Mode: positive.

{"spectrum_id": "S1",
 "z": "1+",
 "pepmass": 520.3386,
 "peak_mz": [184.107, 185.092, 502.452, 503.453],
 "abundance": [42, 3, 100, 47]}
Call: Tentative composition C26H51NO7P+. A better scan would help confirm this. Some main peaks are unassigned, so the spectrum may be mixed. Retention 5009 s. CE 35.

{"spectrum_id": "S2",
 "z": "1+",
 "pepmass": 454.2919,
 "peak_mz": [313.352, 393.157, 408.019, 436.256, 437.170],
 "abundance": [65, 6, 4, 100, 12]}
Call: Tentative composition C21H45NO7P+. A better scan would help confirm this. Retention 5009 s. CE 35.

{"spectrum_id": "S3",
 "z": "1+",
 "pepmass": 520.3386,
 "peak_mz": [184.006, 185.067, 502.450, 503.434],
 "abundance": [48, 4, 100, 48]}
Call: Tentative composition C26H51NO7P+. A better scan would help confirm this. Some main peaks are unassigned, so the spectrum may be mixed. Retention 5010 s. CE 35.

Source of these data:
Listed for the study as a whole: Petroselinum crispum, blank sample
MS platform: LTQ-FT (Thermo Fisher Scientific)
Sample: tissue: root; organism: Petroselinum crispum; treatment: cultivation shelf grown; cultivar: Paramount
Data set: LC-MS analysis of parsley
Repository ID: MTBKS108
